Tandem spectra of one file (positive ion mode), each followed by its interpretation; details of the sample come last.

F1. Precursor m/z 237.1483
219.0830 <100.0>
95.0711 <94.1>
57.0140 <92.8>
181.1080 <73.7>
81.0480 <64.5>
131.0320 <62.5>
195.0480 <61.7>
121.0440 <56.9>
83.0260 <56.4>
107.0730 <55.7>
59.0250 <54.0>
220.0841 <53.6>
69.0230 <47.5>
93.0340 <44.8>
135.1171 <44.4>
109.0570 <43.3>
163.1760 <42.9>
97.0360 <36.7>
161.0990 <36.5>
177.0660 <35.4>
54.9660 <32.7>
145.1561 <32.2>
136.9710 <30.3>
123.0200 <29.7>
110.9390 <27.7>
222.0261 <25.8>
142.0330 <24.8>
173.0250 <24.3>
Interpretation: No confident match or formula. Elutes at 14.3 min.

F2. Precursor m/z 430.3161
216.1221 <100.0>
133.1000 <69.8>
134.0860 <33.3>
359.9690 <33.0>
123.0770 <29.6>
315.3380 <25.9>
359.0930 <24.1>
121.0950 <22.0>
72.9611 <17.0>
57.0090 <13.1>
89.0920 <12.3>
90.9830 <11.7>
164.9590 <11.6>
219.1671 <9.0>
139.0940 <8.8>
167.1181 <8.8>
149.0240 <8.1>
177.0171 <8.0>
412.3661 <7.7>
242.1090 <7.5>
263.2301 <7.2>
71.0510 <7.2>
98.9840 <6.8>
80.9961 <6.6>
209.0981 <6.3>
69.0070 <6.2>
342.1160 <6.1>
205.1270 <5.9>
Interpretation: Best ion formula, uncertain: C23H44NO6+. Elutes at 14.3 min.

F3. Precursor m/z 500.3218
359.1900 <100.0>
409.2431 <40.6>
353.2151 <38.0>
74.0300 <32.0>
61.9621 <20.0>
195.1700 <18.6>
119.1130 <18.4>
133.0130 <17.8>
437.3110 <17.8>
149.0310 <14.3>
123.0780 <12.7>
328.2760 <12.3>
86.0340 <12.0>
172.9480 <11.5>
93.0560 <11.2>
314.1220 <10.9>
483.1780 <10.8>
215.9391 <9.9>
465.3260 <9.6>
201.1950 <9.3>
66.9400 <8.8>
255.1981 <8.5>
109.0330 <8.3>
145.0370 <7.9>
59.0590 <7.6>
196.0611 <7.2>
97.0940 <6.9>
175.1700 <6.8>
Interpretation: Best ion formula, uncertain: C26H46NO8+. Much of the strong signal is not assigned to this ion. Elutes at 14.3 min.

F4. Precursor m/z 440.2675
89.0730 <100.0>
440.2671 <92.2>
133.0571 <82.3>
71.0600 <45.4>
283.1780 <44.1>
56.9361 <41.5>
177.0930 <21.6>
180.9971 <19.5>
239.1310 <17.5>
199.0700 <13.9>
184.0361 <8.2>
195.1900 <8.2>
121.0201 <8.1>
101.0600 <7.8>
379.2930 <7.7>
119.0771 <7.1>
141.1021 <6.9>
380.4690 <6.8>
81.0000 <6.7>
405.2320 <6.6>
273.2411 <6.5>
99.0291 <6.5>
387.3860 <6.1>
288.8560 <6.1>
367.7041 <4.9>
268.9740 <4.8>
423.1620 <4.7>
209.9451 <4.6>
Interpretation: Not annotated. Elutes at 14.3 min.

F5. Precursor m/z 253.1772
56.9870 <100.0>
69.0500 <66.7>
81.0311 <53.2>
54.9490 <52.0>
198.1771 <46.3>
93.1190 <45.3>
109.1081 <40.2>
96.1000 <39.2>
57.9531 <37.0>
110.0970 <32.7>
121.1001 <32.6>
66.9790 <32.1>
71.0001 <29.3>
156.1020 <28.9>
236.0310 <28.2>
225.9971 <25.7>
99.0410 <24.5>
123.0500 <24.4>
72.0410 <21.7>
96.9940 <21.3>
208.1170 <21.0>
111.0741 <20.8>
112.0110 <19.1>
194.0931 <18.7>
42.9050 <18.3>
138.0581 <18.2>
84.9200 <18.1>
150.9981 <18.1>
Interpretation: Unknown. Elutes at 14.3 min.

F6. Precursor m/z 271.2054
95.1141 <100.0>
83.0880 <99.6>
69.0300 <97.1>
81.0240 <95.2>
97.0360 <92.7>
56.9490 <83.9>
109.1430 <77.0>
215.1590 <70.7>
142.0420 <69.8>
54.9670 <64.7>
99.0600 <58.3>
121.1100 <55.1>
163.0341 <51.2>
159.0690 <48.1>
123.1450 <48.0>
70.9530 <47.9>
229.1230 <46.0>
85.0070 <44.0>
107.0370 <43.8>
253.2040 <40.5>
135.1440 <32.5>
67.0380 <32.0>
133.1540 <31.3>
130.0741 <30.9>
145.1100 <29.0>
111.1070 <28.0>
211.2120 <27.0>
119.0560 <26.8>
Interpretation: Unknown. Elutes at 14.3 min.

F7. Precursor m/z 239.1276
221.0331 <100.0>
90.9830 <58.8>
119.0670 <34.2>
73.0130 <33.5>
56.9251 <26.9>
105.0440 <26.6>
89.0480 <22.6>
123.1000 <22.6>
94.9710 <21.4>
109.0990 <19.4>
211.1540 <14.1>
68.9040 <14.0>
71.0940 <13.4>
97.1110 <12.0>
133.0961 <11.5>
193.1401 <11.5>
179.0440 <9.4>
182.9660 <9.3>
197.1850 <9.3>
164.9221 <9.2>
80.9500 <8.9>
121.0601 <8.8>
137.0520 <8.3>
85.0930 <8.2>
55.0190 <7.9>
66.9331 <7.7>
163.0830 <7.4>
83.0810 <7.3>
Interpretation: Not annotated. Elutes at 14.3 min.

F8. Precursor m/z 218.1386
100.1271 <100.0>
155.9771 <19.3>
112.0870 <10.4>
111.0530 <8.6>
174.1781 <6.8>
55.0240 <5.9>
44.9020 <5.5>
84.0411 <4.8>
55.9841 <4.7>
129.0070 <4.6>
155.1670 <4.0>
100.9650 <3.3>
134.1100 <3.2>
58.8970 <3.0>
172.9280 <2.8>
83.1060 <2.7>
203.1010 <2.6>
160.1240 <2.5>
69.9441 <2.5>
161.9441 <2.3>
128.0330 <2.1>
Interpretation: Best ion formula, uncertain: C10H20NO4+. Much of the strong signal is not assigned to this ion. Elutes at 14.4 min.

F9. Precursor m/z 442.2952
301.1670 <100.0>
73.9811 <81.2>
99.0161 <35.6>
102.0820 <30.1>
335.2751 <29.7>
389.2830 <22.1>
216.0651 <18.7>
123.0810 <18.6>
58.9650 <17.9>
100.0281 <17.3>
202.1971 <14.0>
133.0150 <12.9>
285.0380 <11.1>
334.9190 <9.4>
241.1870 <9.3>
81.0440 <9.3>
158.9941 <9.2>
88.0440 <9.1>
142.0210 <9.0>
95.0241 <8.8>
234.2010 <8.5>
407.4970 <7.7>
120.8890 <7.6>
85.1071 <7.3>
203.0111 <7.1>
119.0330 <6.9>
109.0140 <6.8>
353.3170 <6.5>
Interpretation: Unassigned. Elutes at 14.4 min.

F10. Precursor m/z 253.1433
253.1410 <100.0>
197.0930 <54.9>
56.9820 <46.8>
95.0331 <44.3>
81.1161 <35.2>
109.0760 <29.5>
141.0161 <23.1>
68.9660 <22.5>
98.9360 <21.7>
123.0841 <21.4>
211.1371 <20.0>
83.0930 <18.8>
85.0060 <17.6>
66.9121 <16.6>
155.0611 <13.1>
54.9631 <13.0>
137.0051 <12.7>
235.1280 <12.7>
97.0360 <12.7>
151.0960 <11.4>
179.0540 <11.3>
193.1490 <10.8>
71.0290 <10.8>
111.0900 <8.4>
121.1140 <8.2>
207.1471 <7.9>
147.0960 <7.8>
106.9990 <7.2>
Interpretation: Unknown. Elutes at 14.4 min.

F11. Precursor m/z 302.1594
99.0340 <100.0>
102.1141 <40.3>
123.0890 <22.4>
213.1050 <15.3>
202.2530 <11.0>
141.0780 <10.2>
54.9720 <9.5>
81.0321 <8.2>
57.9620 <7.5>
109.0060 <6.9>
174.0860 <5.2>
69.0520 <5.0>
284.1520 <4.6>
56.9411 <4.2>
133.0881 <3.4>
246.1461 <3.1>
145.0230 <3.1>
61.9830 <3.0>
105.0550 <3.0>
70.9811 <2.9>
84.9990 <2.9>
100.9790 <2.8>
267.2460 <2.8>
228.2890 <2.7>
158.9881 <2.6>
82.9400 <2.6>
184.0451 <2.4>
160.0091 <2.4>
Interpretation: Best ion formula, uncertain: C14H24NO6+. A better scan would help confirm this. Much of the strong signal is not assigned to this ion. Elutes at 14.4 min.

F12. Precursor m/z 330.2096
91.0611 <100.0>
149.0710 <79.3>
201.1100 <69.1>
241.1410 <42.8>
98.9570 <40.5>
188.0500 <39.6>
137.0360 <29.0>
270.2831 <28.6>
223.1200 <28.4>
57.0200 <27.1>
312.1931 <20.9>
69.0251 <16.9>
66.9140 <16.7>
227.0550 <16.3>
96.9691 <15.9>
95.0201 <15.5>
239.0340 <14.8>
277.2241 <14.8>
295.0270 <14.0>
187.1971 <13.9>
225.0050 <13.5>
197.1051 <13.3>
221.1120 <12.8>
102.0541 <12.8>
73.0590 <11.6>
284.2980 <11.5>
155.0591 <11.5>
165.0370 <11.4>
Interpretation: Unassigned. Elutes at 14.4 min.

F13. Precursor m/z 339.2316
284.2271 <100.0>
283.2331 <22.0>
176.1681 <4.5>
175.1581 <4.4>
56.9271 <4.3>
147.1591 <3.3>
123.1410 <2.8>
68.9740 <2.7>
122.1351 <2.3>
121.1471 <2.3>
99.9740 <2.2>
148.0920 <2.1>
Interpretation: Best ion formula, uncertain: C23H31O2+. A better scan would help confirm this. Much of the strong signal is not assigned to this ion. Elutes at 14.4 min.

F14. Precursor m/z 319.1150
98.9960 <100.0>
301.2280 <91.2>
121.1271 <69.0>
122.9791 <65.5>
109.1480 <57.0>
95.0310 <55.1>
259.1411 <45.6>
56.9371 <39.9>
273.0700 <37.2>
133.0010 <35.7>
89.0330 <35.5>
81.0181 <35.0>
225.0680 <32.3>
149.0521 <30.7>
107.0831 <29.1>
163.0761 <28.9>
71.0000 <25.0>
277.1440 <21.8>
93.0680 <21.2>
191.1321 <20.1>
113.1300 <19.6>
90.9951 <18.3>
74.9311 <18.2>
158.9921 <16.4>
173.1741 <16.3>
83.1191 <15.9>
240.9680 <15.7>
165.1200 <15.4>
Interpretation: Best ion formula, uncertain: C15H20NaO6+. Elutes at 14.4 min.

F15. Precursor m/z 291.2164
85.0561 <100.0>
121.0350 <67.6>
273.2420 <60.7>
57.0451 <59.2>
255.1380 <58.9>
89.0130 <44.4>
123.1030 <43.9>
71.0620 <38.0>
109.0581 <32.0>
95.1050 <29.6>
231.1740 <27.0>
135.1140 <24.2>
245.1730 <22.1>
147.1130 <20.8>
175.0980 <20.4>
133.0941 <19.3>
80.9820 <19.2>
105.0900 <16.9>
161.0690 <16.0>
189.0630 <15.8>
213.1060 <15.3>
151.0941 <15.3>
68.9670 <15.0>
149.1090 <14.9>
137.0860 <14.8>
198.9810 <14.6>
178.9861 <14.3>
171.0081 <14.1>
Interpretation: Mass differences fit C2H6O to 245.1730. Elutes at 14.4 min.

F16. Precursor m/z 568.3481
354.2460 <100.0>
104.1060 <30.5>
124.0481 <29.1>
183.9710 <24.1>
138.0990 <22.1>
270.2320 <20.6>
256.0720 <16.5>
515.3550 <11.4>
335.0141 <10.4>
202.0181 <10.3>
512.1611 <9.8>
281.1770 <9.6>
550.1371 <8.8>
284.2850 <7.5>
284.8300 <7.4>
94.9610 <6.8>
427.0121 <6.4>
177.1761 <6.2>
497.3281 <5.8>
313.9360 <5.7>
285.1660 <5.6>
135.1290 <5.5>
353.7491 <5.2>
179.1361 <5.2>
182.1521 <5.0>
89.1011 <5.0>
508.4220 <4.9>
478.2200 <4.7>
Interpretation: Best ion formula, uncertain: C30H50NO9+. Elutes at 14.4 min.

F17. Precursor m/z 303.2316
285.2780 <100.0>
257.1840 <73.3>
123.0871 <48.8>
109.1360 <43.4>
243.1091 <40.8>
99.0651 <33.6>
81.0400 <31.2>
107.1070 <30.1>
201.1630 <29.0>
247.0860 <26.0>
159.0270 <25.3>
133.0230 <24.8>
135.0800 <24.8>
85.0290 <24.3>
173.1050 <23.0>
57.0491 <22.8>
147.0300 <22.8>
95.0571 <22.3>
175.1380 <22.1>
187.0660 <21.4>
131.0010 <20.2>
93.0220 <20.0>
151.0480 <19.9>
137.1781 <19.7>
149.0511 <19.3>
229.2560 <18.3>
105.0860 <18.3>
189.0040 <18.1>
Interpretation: Best ion formula, uncertain: C20H31O2+. Elutes at 14.4 min.

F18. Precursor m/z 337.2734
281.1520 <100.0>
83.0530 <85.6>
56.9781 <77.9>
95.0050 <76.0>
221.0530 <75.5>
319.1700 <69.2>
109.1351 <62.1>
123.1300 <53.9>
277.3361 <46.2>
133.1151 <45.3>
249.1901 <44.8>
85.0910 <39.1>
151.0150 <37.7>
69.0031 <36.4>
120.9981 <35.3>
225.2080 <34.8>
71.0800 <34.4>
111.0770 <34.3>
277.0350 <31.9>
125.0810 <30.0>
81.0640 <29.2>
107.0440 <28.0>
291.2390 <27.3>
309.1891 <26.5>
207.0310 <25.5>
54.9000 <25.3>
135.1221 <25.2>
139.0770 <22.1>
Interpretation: Best ion formula, uncertain: C21H37O3+. A better scan would help confirm this. Elutes at 14.4 min.

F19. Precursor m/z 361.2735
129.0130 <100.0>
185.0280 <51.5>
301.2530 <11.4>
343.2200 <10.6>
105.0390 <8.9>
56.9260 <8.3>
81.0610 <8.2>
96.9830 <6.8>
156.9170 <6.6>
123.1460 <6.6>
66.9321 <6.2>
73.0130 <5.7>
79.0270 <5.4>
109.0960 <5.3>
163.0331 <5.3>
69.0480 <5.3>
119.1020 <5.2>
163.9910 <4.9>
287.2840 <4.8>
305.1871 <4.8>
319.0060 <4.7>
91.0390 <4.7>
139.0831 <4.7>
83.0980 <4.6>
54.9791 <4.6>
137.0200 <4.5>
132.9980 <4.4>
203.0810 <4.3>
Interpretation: Best ion formula, uncertain: C23H37O3+. Much of the strong signal is not assigned to this ion. Elutes at 14.4 min.

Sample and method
Organism or sample type: Homo sapiens
Instrument: Orbitrap Eclipse
Preparation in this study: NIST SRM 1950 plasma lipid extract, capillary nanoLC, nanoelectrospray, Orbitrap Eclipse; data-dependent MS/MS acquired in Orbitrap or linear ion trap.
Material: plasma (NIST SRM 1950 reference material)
Method: MS/MS in quadrupole linear ion trap
Project: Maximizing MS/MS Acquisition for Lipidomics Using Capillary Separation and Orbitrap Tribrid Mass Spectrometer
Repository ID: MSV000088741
